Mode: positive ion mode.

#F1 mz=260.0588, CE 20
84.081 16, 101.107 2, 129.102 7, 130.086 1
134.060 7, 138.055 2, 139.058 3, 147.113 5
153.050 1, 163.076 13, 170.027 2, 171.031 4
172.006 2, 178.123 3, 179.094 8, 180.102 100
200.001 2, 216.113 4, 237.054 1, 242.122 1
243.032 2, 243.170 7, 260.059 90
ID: Ion C10H14NO5S+, likely [M+H]+ of C10H13NO5S; structure open.
Candidates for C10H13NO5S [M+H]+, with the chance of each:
- CC1NCCc2cc(OS(=O)(=O)O)c(O)cc21 (in silico) 0.09
- CC1NCCc2cc(O)c(OS(=O)(=O)O)cc21 (in silico) 0.07
- other 0.84
Annotated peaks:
- 84.081 = C5H10N+
- 134.060 = C8H8NO+
- 163.076 = C10H11O2+ (H3NO3S lost)
- 180.102 = C10H14NO2+ (SO3 lost)
- 260.059 = C10H14NO5S+ (precursor)

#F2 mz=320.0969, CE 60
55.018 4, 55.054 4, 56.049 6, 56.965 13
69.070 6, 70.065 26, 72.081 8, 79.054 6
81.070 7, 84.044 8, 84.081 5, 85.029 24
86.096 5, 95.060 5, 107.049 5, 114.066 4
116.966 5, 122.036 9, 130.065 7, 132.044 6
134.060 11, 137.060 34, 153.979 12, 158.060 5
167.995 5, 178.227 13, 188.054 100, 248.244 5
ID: Tentative composition C11H15N5NaO5+.
Annotated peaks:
- 55.018 = C3H3O+
- 55.054 = C4H7+
- 56.049 = C3H6N+
- 69.070 = C5H9+
- 70.065 = C4H8N+
- 72.081 = C4H10N+
- 79.054 = C6H7+
- 81.070 = C6H9+
- 84.044 = C4H6NO+
- 84.081 = C5H10N+
- 85.029 = C4H5O2+
- 86.096 = C5H12N+
- 95.060 = C5H7N2+
- 107.049 = C7H7O+
- 114.066 = C4H8N3O+
- 122.036 = C5H4N3O+
- 130.065 = C9H8N+
- 132.044 = C8H6NO+
- 134.060 = C8H8NO+
- 137.060 = C8H9O2+
- 188.054 = C6H7N5NaO+

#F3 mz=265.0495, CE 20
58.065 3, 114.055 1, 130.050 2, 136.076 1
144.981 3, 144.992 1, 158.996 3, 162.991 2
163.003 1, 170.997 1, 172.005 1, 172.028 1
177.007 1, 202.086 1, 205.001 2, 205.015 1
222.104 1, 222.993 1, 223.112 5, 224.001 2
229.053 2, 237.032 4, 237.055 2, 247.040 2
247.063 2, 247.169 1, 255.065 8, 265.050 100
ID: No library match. Formula: undetermined. Mass differences fit H2O to 247.040, CO to 237.055. Fragments with one fitting formula: 136.076 C8H10NO+, 130.050 C5H8NO3+, 114.055 C5H8NO2+, 58.065 C3H8N+. Commonly read as 136.076 (tyrosine immonium), though other structures fit.

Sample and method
Study organism: Homo sapiens
Study: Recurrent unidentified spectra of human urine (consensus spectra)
